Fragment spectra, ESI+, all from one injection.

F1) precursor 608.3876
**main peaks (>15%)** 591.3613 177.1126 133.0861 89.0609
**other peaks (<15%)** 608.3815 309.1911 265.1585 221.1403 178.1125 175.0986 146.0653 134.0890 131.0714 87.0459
Likely HO-PEG13-OH, OCCOCCOCCOCCOCCOCCOCCOCCOCCOCCOCCOCCOCCO (C26H54O14, [M+NH4]+). Class: Organooxygen compounds. Observed at 235 s.
Fragment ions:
  87.0459: C4H7O2+
  89.0609: C4H9O2+ (piece *CCOCCO)
  131.0714: C6H11O3+
  175.0986: C8H15O4+
  177.1126: C8H17O4+ (piece *CCOCCOCCOCCO)
  221.1403: C10H21O5+ (piece *CCOCCOCCOCCOCCO)
  265.1585: C19H21O+
  309.1911: C14H29O7+ (piece *CCOCCOCCOCCOCCOCCOCCO)
  591.3613: C26H55O14+ (NH3 lost)
  608.3815: precursor
Possible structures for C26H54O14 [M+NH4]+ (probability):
  84% HO-PEG13-OH, OCCOCCOCCOCCOCCOCCOCCOCCOCCOCCOCCOCCOCCO
  16% none of these

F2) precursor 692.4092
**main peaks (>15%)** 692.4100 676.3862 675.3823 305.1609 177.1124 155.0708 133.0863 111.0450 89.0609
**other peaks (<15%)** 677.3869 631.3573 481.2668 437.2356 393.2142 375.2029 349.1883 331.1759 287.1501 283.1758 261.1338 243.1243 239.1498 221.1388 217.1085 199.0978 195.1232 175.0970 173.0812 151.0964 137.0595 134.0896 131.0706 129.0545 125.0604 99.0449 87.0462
Tentative composition C30H62NO16+. Observed at 236 s.
Fragment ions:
  87.0462: C4H7O2+
  89.0609: C4H9O2+
  99.0449: C5H7O2+
  111.0450: C6H7O2+
  125.0604: C7H9O2+
  129.0545: C6H9O3+
  131.0706: C6H11O3+
  137.0595: C8H9O2+
  151.0964: C6H15O4+
  155.0708: C8H11O3+
  173.0812: C8H13O4+
  175.0970: C8H15O4+
  177.1124: C8H17O4+
  195.1232: C8H19O5+
  199.0978: C10H15O4+
  217.1085: C10H17O5+
  221.1388: C10H21O5+
  239.1498: C10H23O6+
  243.1243: C12H19O5+
  261.1338: C12H21O6+
  283.1758: C12H27O7+
  287.1501: C14H23O6+
  305.1609: C14H25O7+
  331.1759: C16H27O7+
  349.1883: C16H29O8+
  375.2029: C18H31O8+
  631.3573: C28H55O15+ (C2H7NO lost)
  675.3823: C30H59O16+ (NH3 lost)
  692.4100: precursor

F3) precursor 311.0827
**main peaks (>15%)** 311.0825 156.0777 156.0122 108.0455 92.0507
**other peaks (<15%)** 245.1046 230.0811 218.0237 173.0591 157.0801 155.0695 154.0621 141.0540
Likely Sulfadimethoxine, COc1cc(NS(=O)(=O)c2ccc(N)cc2)nc(OC)n1 (C12H14N4O4S, [M+H]+). Class: Benzene and substituted derivatives. A better scan would help confirm this. Observed at 261 s.
Fragment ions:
  92.0507: C6H6N+ (piece *c1ccc(N)cc1)
  108.0455: C6H6NO+
  154.0621: C6H8N3O2+ (piece *Nc1cc(OC)nc(OC)n1)
  156.0122: C6H6NO2S+ (piece *S(=O)(=O)c1ccc(N)cc1)
  156.0777: C6H10N3O2+ (piece *Nc1cc(OC)nc(OC)n1)
  218.0237: C6H8N3O4S+ (piece *S(=O)(=O)Nc1cc(OC)nc(OC)n1)
  245.1046: C12H13N4O2+ (H2O2S lost)
  311.0825: precursor
Possible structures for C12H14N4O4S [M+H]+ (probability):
  72% Sulfadimethoxine, COc1cc(NS(=O)(=O)c2ccc(N)cc2)nc(OC)n1
  8% sulphamoprine, COc1cc(OC)nc(NS(=O)(=O)c2ccc(N)cc2)n1
  5% Sulfadoxine, COc1ncnc(NS(=O)(=O)c2ccc(N)cc2)c1OC
  15% none of these

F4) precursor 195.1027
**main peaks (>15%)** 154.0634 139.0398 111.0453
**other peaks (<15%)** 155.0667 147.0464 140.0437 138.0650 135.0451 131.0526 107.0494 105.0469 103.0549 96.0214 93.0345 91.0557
Composition C11H15O3+; not identified further. Class: Phenols. Observed at 307 s.
Fragment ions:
  91.0557: C7H7+
  93.0345: C6H5O+
  103.0549: C8H7+ (C3H8O3 lost)
  107.0494: C7H7O+ (C4H8O2 lost)
  111.0453: C6H7O2+ (C5H8O lost)
  135.0451: C8H7O2+ (C3H8O lost)
  139.0398: C7H7O3+ (C4H8 lost)
  147.0464: C9H7O2+ (C2H8O lost)

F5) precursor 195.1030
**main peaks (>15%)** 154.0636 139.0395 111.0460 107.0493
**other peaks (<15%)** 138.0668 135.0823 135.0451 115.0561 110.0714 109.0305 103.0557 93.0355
Composition C11H15O3+; not identified further. Class: Phenols. Observed at 309 s.
Fragment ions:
  93.0355: C6H5O+
  103.0557: C8H7+ (C3H8O3 lost)
  107.0493: C7H7O+ (C4H8O2 lost)
  109.0305: C6H5O2+ (C5H10O lost)
  111.0460: C6H7O2+ (C5H8O lost)
  115.0561: C9H7+ (C2H8O3 lost)
  135.0451: C8H7O2+ (C3H8O lost)
  135.0823: C9H11O+ (C2H4O2 lost)
  139.0395: C7H7O3+ (C4H8 lost)

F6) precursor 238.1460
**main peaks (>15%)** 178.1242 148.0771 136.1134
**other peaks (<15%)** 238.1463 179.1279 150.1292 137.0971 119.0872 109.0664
Ion C13H20NO3+, likely [M+H]+ of C13H19NO3; structure open. Observed at 330 s.
Fragment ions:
  109.0664: C7H9O+
  119.0872: C9H11+
  136.1134: C9H14N+
  137.0971: C9H13O+
  148.0771: C9H10NO+ (C4H10O2 lost)
  150.1292: C10H16N+ (C3H4O3 lost)
  178.1242: C11H16NO+ (C2H4O2 lost)
  238.1463: precursor

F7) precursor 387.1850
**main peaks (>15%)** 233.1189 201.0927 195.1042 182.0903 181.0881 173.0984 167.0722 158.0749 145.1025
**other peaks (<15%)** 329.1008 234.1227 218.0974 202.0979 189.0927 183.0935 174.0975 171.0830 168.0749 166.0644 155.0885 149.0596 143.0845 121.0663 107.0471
Tentatively Fragransin B2, COc1cc(C2OC(c3cc(OC)c(O)c(OC)c3)C(C)C2C)cc(OC)c1O or a related isomer (C22H28O7, [M+H-H2O]+). Observed at 347 s.
Fragment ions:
  121.0663: C8H9O+
  143.0845: C11H11+
  145.1025: C11H13+
  149.0596: C9H9O2+
  167.0722: C9H11O3+
  171.0830: C12H11O+
  173.0984: C12H13O+
  181.0881: C10H13O3+
  189.0927: C12H13O2+
  195.1042: C11H15O3+
  201.0927: C13H13O2+
  233.1189: C14H17O3+
  329.1008: C18H17O6+ (C4H10 lost)
Possible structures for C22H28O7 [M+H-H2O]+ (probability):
  36% Fragransin B2, COc1cc(C2OC(c3cc(OC)c(O)c(OC)c3)C(C)C2C)cc(OC)c1O
  4% COc1cc(C2OC(c3cc(O)c(OC)c(OC)c3)C(C)C2C)cc(OC)c1O (in silico)
  60% none of these

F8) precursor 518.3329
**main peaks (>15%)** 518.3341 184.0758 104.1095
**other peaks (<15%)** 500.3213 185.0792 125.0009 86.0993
Ion C26H49NO7P+, likely [M+H]+ of C26H48NO7P; structure open. Class: Glycerophospholipids. Observed at 391 s.
Fragment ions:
  125.0009: C2H6O4P+
  500.3213: C26H47NO6P+ (H2O lost)

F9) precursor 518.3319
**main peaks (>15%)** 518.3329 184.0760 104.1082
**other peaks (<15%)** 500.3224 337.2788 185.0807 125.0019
Ion C26H49NO7P+, likely [M+H]+ of C26H48NO7P; structure open. Observed at 393 s.
Fragment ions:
  104.1082: C5H14NO+
  125.0019: C2H6O4P+

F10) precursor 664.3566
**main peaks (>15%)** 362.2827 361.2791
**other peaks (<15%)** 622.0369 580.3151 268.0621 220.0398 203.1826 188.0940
Ion C31H55NO12P+, likely [M+H]+ of C31H54NO12P; structure open. Observed at 394 s.
Fragment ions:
  188.0940: C8H14NO4+
  203.1826: C15H23+
Possible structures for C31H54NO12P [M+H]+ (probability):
  15% CCCCCC=CCC=CCC=CCC=CCCCC(=O)OC(CO)COP(=O)(O)OCCNCC1(O)OCC(O)C(O)C1O (in silico)
  6% CCCCCC=CCC=CCC=CCC=CCCCC(=O)OCC(O)COP(=O)(O)OCCNCC1(O)OCC(O)C(O)C1O (in silico)
  79% none of these

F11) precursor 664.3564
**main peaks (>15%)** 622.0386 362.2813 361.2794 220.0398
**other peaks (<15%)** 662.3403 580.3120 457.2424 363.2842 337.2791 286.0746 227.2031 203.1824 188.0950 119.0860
Ion C31H55NO12P+, likely [M+H]+ of C31H54NO12P; structure open. Observed at 396 s.
Fragment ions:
  119.0860: C9H11+
  203.1824: C15H23+
  227.2031: C14H27O2+
  286.0746: C15H12NO5+
Possible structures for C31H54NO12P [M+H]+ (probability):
  15% CCCCCC=CCC=CCC=CCC=CCCCC(=O)OC(CO)COP(=O)(O)OCCNCC1(O)OCC(O)C(O)C1O (in silico)
  6% CCCCCC=CCC=CCC=CCC=CCCCC(=O)OCC(O)COP(=O)(O)OCCNCC1(O)OCC(O)C(O)C1O (in silico)
  79% none of these

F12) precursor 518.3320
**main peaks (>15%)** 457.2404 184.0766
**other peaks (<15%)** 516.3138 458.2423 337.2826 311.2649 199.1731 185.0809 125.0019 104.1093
Ion C26H49NO7P+, likely [M+H]+ of C26H48NO7P; structure open. Class: Glycerophospholipids. A better scan would help confirm this. Observed at 397 s.
Fragment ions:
  104.1093: C5H14NO+
  125.0019: C2H6O4P+
  184.0766: C12H10NO+

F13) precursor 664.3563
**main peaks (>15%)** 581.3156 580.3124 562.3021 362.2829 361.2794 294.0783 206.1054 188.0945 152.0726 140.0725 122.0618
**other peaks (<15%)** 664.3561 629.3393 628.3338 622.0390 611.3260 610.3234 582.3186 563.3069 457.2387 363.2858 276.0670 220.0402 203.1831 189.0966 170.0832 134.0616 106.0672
Ion C31H55NO12P+, likely [M+H]+ of C31H54NO12P; structure open. Observed at 399 s.
Fragment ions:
  106.0672: C7H8N+
  122.0618: C7H8NO+
  134.0616: C8H8NO+
  140.0725: C7H10NO2+
  152.0726: C8H10NO2+
  170.0832: C8H12NO3+
  188.0945: C8H14NO4+
  206.1054: C8H16NO5+
  457.2387: C23H38O7P+
  664.3561: precursor
Possible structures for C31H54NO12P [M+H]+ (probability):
  13% CCCCCC=CCC=CCC=CCC=CCCCC(=O)OC(CO)COP(=O)(O)OCCNCC1(O)OCC(O)C(O)C1O (in silico)
  6% CCCCCC=CCC=CCC=CCC=CCCCC(=O)OCC(O)COP(=O)(O)OCCNCC1(O)OCC(O)C(O)C1O (in silico)
  81% none of these

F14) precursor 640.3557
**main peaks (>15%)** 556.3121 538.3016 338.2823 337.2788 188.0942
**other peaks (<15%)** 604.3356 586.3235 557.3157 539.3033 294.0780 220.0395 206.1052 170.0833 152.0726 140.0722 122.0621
Ion C29H55NO12P+, likely [M+H]+ of C29H54NO12P; structure open. Class: Glycerophospholipids. A better scan would help confirm this. Observed at 399 s.
Fragment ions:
  122.0621: C7H8NO+
  140.0722: C7H10NO2+
  152.0726: C8H10NO2+
  170.0833: C8H12NO3+
  188.0942: C8H14NO4+
  206.1052: C8H16NO5+
Possible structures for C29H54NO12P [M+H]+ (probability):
  36% CCCCCC=CCC=CCCCCCCCC(=O)OCC(O)COP(=O)(O)OCCNCC1(O)OCC(O)C(O)C1O
  22% CCCCCC=CCC=CCCCCCCCC(=O)OC(CO)COP(=O)(O)OCCNCC1(O)OCC(O)C(O)C1O
  5% Hexosyl LPE 18:2, CCCCCC=CCC=CCCCCCCCC(=O)OC(CO)COP(=O)(O)OCCNC1OC(CO)C(O)C(O)C1O
  37% none of these

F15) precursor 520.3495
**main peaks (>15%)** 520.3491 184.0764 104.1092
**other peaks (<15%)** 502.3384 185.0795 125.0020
Ion C26H51NO7P+, likely [M+H]+ of C26H50NO7P; structure open. Class: Glycerophospholipids. Observed at 409 s.
Fragment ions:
  104.1092: C5H14NO+
  125.0020: C2H6O4P+

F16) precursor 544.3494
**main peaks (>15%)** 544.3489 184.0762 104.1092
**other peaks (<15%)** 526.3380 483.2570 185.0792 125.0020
Likely the lipid LPC 20:4 (C28H50NO7P, [M+H]+). Observed at 411 s.
Fragment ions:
  104.1092: C5H14NO+
  125.0020: C2H6O4P+

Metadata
Source given for the study: food metagenome
Acquired on: maXis
Sample: extract: ethanol; method: C18 RP-UHPLC, positive polarity, Bruker maXis Impact; material: pork product; treatment: cooked
Dataset: GFOP - Food - Plate5 meat
Keywords: Global FoodOmics, food, metabolome, meat, raw, microbiome
